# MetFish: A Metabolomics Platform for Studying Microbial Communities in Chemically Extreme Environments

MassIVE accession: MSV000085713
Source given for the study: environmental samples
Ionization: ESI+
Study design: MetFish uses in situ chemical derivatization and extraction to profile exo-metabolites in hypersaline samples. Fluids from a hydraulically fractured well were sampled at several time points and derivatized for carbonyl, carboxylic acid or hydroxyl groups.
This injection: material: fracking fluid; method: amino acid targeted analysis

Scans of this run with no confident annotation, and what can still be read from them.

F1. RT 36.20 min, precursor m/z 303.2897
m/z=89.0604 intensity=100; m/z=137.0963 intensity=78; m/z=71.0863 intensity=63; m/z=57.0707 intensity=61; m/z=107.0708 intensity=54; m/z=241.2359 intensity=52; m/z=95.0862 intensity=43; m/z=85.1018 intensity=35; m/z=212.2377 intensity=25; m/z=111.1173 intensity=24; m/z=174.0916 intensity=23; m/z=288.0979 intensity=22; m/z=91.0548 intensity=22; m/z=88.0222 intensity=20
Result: Likely formula C18H38O3 ([M+H]+, ion C18H39O3+).
Fragment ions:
  m/z 111.1173 C8H15+
  m/z 107.0708 C4H11O3+
  m/z 95.0862 C7H11+
  m/z 85.1018 C6H13+
  m/z 71.0863 C5H11+
  m/z 57.0707 C4H9+

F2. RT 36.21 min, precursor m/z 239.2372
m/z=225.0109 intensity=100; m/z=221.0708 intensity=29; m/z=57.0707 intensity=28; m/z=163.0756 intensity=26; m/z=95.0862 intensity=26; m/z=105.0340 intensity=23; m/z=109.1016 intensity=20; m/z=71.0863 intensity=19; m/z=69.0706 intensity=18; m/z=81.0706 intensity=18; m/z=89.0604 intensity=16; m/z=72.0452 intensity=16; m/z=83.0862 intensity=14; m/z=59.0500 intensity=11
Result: Tentative composition C16H31O+.

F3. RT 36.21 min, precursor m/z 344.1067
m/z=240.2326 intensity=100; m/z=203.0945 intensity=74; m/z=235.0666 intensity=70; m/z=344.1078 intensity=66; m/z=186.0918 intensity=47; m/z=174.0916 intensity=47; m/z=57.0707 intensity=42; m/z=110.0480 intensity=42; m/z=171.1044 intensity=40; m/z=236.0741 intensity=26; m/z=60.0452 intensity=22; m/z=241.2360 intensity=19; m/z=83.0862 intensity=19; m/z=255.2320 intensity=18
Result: Fragments with one fitting formula: 83.0862 C6H11+, 60.0452 C2H6NO+, 57.0707 C4H9+. No formula scored well. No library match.

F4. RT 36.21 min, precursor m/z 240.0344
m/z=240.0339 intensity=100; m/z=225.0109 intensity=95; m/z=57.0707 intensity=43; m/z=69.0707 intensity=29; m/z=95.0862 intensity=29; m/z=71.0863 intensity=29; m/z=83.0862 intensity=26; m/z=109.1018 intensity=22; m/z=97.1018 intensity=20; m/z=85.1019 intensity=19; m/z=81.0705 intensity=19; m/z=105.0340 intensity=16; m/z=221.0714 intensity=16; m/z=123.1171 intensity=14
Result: Ranked ion formulas (unconfirmed): C12H12Cl2N+ 0.80. Assuming C12H12Cl2N+: assigned ions: 95.0862 C7H11+, 83.0862 C6H11+, 81.0705 C6H9+, 69.0707 C5H9+, 57.0707 C4H9+. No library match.

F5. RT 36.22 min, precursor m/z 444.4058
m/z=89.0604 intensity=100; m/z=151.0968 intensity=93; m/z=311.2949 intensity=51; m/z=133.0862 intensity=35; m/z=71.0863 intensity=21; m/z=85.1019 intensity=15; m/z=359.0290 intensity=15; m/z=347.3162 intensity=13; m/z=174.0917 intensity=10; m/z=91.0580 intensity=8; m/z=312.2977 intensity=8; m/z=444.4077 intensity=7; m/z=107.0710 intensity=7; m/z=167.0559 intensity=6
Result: Tentative composition C26H54NO4+.
Fragment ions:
  m/z 444.4077 precursor
  m/z 347.3162 C20H43O4+ (C6H11N lost)
  m/z 311.2949 C20H39O2+
  m/z 151.0968 C6H15O4+
  m/z 107.0710 C4H11O3+
  m/z 85.1019 C6H13+
  m/z 71.0863 C5H11+

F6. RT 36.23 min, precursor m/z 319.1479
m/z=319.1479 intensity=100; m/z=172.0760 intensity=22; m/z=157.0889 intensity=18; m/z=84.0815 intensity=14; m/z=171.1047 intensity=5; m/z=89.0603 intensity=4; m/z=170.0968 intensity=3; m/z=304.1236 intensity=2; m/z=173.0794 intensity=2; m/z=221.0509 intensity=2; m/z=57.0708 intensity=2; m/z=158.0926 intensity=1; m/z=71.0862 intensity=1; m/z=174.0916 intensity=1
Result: [M+H]+ of C17H22N2O2S, probably N,N-dimethyl-5-piperidin-1-ylsulfonylnaphthalen-1-amine, CN(C)c1cccc2c(S(=O)(=O)N3CCCCC3)cccc12. Likely class: Naphthalenes.
Structure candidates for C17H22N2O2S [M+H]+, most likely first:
  N,N-dimethyl-5-piperidin-1-ylsulfonylnaphthalen-1-amine, CN(C)c1cccc2c(S(=O)(=O)N3CCCCC3)cccc12, p=0.74
  not listed, p=0.26
Fragment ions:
  m/z 319.1479 precursor
  m/z 172.0760 C11H10NO+
  m/z 157.0889 C11H11N+•
  m/z 84.0815 C5H10N+ tetrahydropyridinium (piperidine type)
  m/z 71.0862 C5H11+
  m/z 57.0708 C4H9+

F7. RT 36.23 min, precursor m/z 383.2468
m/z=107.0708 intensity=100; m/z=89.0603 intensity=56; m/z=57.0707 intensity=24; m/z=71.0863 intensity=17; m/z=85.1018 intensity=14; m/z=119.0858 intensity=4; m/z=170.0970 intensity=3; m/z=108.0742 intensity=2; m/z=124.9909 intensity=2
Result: [M+H]+ of C18H38O6S; a weak lead is 2-(2-tetradecoxyethoxy)ethyl hydrogen sulfate, CCCCCCCCCCCCCCOCCOCCOS(=O)(=O)O or something close to it. Likely class: Organic sulfuric acids and derivatives.
Structure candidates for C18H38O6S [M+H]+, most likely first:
  2-(2-tetradecoxyethoxy)ethyl hydrogen sulfate, CCCCCCCCCCCCCCOCCOCCOS(=O)(=O)O, p=0.38
  not listed, p=0.62
Fragment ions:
  m/z 119.0858 C9H11+
  m/z 107.0708 C4H11O3+
  m/z 89.0603 C4H9O2+
  m/z 85.1018 C6H13+
  m/z 71.0863 C5H11+
  m/z 57.0707 C4H9+

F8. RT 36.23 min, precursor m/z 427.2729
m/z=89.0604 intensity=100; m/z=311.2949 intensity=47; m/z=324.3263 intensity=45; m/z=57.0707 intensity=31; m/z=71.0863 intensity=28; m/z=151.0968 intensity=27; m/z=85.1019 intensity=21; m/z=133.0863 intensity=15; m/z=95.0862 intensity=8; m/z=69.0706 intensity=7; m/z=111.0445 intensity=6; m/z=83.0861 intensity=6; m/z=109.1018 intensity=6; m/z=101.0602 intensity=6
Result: [M+H]+ of C20H42O7S; a weak lead is 2-[2-(2-tetradecoxyethoxy)ethoxy]ethyl hydrogen sulfate, CCCCCCCCCCCCCCOCCOCCOCCOS(=O)(=O)O or something close to it. Likely class: Organic sulfuric acids and derivatives.
Structure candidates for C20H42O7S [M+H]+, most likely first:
  2-[2-(2-tetradecoxyethoxy)ethoxy]ethyl hydrogen sulfate, CCCCCCCCCCCCCCOCCOCCOCCOS(=O)(=O)O, p=0.42
  not listed, p=0.58
Fragment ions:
  m/z 151.0968 C6H15O4+
  m/z 133.0863 C6H13O3+
  m/z 111.0445 C6H7O2+
  m/z 109.1018 C8H13+
  m/z 101.0602 C5H9O2+
  m/z 95.0862 C7H11+
  m/z 89.0604 C4H9O2+
  m/z 85.1019 C6H13+
  m/z 83.0861 C6H11+
  m/z 71.0863 C5H11+
  m/z 69.0706 C5H9+
  m/z 57.0707 C4H9+

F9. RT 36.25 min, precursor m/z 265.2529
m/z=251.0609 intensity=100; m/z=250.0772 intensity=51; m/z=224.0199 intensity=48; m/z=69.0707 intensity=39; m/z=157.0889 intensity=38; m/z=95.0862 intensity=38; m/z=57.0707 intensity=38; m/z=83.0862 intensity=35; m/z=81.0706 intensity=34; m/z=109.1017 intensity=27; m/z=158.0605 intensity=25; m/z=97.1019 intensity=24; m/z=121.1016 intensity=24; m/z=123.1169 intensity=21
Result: Ion formula C18H33O+; adduct and structure open.
Fragment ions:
  m/z 123.1169 C9H15+
  m/z 121.1016 C9H13+
  m/z 109.1017 C8H13+
  m/z 97.1019 C7H13+
  m/z 95.0862 C7H11+
  m/z 83.0862 C6H11+
  m/z 81.0706 C6H9+
  m/z 69.0707 C5H9+
  m/z 57.0707 C4H9+

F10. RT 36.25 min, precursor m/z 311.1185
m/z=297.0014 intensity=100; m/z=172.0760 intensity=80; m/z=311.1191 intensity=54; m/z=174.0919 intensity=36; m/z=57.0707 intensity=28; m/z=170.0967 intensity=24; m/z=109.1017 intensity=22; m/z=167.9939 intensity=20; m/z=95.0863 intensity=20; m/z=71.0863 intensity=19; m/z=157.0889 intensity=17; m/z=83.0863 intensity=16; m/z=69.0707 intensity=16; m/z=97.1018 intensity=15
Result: Fragments with one fitting formula: 109.1017 C8H13+, 97.1018 C7H13+, 95.0863 C7H11+, 83.0863 C6H11+, 71.0863 C5H11+, 69.0707 C5H9+, 57.0707 C4H9+. No formula scored well. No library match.

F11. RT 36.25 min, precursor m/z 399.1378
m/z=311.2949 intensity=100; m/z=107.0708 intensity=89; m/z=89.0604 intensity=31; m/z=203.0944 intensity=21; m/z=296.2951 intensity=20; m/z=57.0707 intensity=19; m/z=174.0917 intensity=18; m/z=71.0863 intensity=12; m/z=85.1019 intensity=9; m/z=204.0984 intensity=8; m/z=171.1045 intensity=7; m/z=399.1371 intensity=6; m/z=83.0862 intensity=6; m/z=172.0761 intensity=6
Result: Fragments with one fitting formula: 107.0708 C4H11O3+, 89.0604 C4H9O2+, 85.1019 C6H13+, 83.0862 C6H11+, 71.0863 C5H11+, 57.0707 C4H9+. No formula scored well. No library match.

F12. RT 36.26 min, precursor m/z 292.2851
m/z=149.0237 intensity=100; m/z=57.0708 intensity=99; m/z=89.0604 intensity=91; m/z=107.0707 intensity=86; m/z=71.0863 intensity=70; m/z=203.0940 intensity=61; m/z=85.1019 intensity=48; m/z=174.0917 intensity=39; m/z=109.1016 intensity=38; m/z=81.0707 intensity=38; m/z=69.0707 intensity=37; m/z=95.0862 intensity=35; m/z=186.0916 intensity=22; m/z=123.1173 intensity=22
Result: Tentative composition C16H38NO3+.
Fragment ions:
  m/z 123.1173 C9H15+
  m/z 109.1016 C8H13+
  m/z 107.0707 C4H11O3+
  m/z 95.0862 C7H11+
  m/z 85.1019 C6H13+
  m/z 81.0707 C6H9+
  m/z 71.0863 C5H11+
  m/z 69.0707 C5H9+
  m/z 57.0708 C4H9+

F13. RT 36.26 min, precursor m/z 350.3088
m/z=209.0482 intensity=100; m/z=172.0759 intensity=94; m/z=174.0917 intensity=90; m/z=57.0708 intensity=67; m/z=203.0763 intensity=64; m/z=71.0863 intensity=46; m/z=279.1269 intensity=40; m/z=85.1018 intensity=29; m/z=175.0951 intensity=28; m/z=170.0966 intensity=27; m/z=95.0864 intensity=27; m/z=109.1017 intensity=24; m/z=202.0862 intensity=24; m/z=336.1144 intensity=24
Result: Fragments with one fitting formula: 109.1017 C8H13+, 95.0864 C7H11+, 85.1018 C6H13+, 71.0863 C5H11+, 57.0708 C4H9+. No formula scored well. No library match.

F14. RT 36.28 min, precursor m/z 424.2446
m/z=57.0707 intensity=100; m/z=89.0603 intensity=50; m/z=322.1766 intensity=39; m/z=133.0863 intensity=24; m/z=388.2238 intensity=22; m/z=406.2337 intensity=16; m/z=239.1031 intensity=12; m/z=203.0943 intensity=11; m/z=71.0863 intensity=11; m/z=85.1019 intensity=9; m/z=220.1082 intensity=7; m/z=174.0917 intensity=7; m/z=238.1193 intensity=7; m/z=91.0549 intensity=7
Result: Tentative composition C21H34N3O6+.
Fragment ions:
  m/z 388.2238 C21H30N3O4+ (2 H2O lost)
  m/z 322.1766 C16H24N3O4+
  m/z 239.1031 C11H15N2O4+
  m/z 238.1193 C11H16N3O3+
  m/z 220.1082 C11H14N3O2+
  m/z 203.0943 C12H13NO2+•
  m/z 91.0549 C7H7+
  m/z 85.1019 C6H13+
  m/z 71.0863 C5H11+
  m/z 57.0707 C4H9+

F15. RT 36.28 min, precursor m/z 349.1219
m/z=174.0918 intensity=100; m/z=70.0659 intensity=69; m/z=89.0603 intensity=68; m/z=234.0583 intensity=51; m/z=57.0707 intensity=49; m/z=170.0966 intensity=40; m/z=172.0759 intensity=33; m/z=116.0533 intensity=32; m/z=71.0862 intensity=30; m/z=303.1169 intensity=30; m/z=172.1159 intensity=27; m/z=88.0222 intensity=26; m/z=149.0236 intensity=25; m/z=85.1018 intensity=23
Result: [M+H]+ of C17H20N2O4S; best candidate, uncertain: CN(C)c1cccc2c(S(=O)(=O)N3CCCC3C(=O)O)cccc12. Likely class: Naphthalenes.
Structure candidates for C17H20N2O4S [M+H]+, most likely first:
  CN(C)c1cccc2c(S(=O)(=O)N3CCCC3C(=O)O)cccc12, p=0.55
  not listed, p=0.45
Fragment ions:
  m/z 303.1169 C16H19N2O2S+ (CH2O2 lost)
  m/z 172.0759 C11H10NO+
  m/z 149.0236 C8H5O3+
  m/z 116.0533 C5H10NS+
  m/z 88.0222 C3H6NS+
  m/z 85.1018 C6H13+
  m/z 71.0862 C5H11+
  m/z 70.0659 C4H8N+
  m/z 57.0707 C4H9+

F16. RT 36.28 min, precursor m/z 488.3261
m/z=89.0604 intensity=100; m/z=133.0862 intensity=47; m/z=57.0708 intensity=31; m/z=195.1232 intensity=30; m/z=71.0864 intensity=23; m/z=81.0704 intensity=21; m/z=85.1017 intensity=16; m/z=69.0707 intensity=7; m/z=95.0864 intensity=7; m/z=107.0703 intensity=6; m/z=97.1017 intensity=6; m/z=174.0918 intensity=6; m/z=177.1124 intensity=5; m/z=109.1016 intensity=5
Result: [M+NH4]+ of C22H46O8S; a weak lead is CCCCCCCCCCCCCCOCCOCCOCCOCCOS(=O)(=O)O or something close to it. Likely class: Organic sulfuric acids and derivatives.
Structure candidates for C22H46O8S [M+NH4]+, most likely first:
  CCCCCCCCCCCCCCOCCOCCOCCOCCOS(=O)(=O)O, p=0.36
  not listed, p=0.64
Fragment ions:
  m/z 195.1232 C8H19O5+
  m/z 177.1124 C8H17O4+
  m/z 133.0862 C6H13O3+
  m/z 109.1016 C8H13+
  m/z 107.0703 C4H11O3+
  m/z 97.1017 C7H13+
  m/z 95.0864 C7H11+
  m/z 89.0604 C4H9O2+
  m/z 85.1017 C6H13+
  m/z 81.0704 C6H9+
  m/z 71.0864 C5H11+
  m/z 69.0707 C5H9+
  m/z 57.0708 C4H9+

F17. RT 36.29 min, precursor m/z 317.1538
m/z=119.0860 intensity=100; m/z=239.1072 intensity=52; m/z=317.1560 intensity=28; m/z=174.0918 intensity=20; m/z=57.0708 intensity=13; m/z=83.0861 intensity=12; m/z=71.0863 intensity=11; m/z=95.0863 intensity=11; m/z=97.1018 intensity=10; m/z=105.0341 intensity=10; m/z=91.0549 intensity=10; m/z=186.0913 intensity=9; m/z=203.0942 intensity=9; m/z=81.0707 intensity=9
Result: Losses from the precursor: C6H6 to 239.1072. Ranked ion formulas (unconfirmed): C22H21O2+ 0.63; C14H25N2O4S+ 0.09. Assuming C22H21O2+: peaks explained: 239.1072 C16H15O2+, 119.0860 C9H11+, 105.0341 C7H5O+, 97.1018 C7H13+, 95.0863 C7H11+, 91.0549 C7H7+, 83.0861 C6H11+, 81.0707 C6H9+, 71.0863 C5H11+, 57.0708 C4H9+. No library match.

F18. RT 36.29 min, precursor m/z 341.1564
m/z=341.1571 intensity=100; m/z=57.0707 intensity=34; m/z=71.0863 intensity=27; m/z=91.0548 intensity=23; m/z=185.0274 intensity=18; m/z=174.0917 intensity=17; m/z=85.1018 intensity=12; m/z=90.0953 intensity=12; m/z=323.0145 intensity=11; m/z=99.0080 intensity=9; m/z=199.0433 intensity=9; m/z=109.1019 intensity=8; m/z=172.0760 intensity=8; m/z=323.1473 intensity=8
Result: Losses from the precursor: H2O to 323.1473. Fragments with one fitting formula: 109.1019 C8H13+, 99.0080 C4H3O3+, 91.0548 C7H7+, 85.1018 C6H13+, 71.0863 C5H11+, 57.0707 C4H9+. Ranked ion formulas (unconfirmed): C12H25N2O9+ 0.46. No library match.

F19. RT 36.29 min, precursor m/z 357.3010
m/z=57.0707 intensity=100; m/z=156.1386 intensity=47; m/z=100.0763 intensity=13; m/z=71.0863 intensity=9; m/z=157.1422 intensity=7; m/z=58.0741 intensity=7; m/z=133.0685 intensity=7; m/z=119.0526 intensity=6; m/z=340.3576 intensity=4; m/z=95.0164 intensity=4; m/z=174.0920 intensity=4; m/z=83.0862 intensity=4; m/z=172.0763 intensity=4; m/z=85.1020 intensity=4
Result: Tentative composition C21H41O4+.
Fragment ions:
  m/z 71.0863 C5H11+
  m/z 57.0707 C4H9+

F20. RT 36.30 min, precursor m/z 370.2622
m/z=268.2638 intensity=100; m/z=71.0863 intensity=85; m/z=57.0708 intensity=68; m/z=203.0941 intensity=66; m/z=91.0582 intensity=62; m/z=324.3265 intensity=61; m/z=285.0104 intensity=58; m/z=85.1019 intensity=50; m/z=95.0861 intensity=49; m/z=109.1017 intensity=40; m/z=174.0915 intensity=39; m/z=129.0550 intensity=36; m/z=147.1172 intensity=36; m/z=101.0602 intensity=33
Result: Fragments with one fitting formula: 147.1172 C11H15+, 129.0550 C6H9O3+, 109.1017 C8H13+, 101.0602 C5H9O2+, 95.0861 C7H11+, 85.1019 C6H13+, 71.0863 C5H11+, 57.0708 C4H9+. No formula scored well. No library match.

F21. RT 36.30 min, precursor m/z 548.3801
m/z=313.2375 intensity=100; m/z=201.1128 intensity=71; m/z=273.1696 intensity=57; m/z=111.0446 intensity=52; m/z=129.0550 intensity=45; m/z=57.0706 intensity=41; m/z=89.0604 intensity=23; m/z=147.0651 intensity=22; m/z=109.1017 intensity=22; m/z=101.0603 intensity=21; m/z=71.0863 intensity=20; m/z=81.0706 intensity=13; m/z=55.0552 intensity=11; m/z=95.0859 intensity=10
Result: Likely formula C28H50O9 ([M+NH4]+, ion C28H54NO9+).
Fragment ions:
  m/z 201.1128 C10H17O4+
  m/z 147.0651 C6H11O4+
  m/z 129.0550 C6H9O3+
  m/z 111.0446 C6H7O2+
  m/z 109.1017 C8H13+
  m/z 101.0603 C5H9O2+
  m/z 95.0859 C7H11+
  m/z 89.0604 C4H9O2+
  m/z 81.0706 C6H9+
  m/z 71.0863 C5H11+
  m/z 57.0706 C4H9+
  m/z 55.0552 C4H7+

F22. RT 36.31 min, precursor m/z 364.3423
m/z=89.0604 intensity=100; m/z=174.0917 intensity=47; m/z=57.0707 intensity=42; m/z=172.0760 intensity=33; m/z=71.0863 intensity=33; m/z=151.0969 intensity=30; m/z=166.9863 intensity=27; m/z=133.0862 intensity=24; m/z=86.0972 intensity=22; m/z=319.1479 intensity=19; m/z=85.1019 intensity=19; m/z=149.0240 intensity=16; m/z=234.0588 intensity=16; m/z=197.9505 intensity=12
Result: Tentative composition C20H46NO4+.
Fragment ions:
  m/z 151.0969 C6H15O4+
  m/z 85.1019 C6H13+
  m/z 71.0863 C5H11+
  m/z 57.0707 C4H9+

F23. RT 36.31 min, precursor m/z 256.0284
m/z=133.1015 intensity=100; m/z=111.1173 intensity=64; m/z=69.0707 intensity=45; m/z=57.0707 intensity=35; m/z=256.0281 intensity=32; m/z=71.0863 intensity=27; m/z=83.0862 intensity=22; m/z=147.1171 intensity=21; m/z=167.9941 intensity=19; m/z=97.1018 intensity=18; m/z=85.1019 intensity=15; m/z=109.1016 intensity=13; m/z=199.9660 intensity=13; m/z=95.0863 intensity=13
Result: Losses from the precursor: C4H8 to 199.9660. No formula scored well. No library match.

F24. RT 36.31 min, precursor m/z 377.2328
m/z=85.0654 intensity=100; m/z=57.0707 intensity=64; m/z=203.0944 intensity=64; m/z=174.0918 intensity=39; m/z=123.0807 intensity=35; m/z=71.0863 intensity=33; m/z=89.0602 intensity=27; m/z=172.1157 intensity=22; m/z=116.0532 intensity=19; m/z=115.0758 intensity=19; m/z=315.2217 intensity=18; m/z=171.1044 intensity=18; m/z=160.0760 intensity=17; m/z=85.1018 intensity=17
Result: Tentative composition C22H33O5+.
Fragment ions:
  m/z 123.0807 C8H11O+
  m/z 115.0758 C6H11O2+
  m/z 85.1018 C6H13+
  m/z 85.0654 C5H9O+
  m/z 71.0863 C5H11+
  m/z 57.0707 C4H9+

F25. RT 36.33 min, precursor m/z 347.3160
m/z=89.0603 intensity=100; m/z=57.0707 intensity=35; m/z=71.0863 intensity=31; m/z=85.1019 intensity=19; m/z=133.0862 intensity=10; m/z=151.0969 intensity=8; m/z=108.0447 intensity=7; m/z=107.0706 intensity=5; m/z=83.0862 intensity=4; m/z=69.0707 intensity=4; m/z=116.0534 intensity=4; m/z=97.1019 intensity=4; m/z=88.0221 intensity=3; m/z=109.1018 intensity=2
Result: [M+H]+ of C20H42O4; a weak lead is 2-[2-(2-tetradecoxyethoxy)ethoxy]ethanol, CCCCCCCCCCCCCCOCCOCCOCCO or something close to it. Likely class: Organooxygen compounds.
Structure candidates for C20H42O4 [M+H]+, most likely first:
  2-[2-(2-tetradecoxyethoxy)ethoxy]ethanol, CCCCCCCCCCCCCCOCCOCCOCCO, p=0.41
  not listed, p=0.59
Fragment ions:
  m/z 151.0969 C6H15O4+
  m/z 107.0706 C4H11O3+
  m/z 85.1019 C6H13+
  m/z 83.0862 C6H11+
  m/z 71.0863 C5H11+
  m/z 69.0707 C5H9+
  m/z 57.0707 C4H9+

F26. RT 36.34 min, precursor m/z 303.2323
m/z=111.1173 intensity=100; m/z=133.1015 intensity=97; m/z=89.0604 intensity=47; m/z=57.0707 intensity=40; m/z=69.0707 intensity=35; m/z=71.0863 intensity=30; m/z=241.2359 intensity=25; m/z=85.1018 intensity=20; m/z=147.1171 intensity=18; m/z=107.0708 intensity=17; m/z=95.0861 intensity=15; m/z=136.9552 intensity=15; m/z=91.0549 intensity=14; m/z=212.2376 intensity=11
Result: Likely formula C20H30O2 ([M+H]+, ion C20H31O2+).
Fragment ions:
  m/z 147.1171 C11H15+
  m/z 133.1015 C10H13+
  m/z 111.1173 C8H15+
  m/z 95.0861 C7H11+
  m/z 91.0549 C7H7+
  m/z 85.1018 C6H13+
  m/z 71.0863 C5H11+
  m/z 69.0707 C5H9+
  m/z 57.0707 C4H9+

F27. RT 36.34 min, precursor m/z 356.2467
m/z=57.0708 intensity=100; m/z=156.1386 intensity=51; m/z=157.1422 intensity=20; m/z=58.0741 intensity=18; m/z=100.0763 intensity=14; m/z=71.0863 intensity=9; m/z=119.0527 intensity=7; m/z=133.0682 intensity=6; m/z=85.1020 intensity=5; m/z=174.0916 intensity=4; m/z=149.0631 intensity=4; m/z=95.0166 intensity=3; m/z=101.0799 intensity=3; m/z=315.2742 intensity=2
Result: Fragments with one fitting formula: 100.0763 C5H10NO+, 71.0863 C5H11+, 57.0708 C4H9+. No formula scored well. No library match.

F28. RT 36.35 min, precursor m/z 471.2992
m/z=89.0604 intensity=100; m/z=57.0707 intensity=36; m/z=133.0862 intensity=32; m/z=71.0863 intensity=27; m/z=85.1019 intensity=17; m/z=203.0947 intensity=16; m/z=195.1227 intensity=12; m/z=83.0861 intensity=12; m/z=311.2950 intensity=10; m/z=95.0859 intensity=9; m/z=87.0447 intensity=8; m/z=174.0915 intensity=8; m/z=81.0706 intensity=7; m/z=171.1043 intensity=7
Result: Likely formula C22H46O8S ([M+H]+, ion C22H47O8S+).
Structure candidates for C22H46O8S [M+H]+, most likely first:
  CCCCCCCCCCCCCCOCCOCCOCCOCCOS(=O)(=O)O, p=0.29
  not listed, p=0.71
Fragment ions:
  m/z 311.2950 C20H39O2+
  m/z 133.0862 C6H13O3+
  m/z 95.0859 C7H11+
  m/z 89.0604 C4H9O2+
  m/z 87.0447 C4H7O2+
  m/z 85.1019 C6H13+
  m/z 83.0861 C6H11+
  m/z 81.0706 C6H9+
  m/z 71.0863 C5H11+
  m/z 57.0707 C4H9+

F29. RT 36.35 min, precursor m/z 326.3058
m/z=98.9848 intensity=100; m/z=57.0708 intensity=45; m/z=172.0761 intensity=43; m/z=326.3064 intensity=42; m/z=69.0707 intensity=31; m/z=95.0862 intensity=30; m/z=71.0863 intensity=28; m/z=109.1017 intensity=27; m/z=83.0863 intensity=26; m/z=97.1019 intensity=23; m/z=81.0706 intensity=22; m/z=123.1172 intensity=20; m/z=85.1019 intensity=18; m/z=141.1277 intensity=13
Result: Ion formula C20H40NO2+; adduct and structure open.
Fragment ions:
  m/z 326.3064 precursor
  m/z 141.1277 C9H17O+
  m/z 123.1172 C9H15+
  m/z 109.1017 C8H13+
  m/z 97.1019 C7H13+
  m/z 95.0862 C7H11+
  m/z 85.1019 C6H13+
  m/z 83.0863 C6H11+
  m/z 81.0706 C6H9+
  m/z 71.0863 C5H11+
  m/z 69.0707 C5H9+
  m/z 57.0708 C4H9+
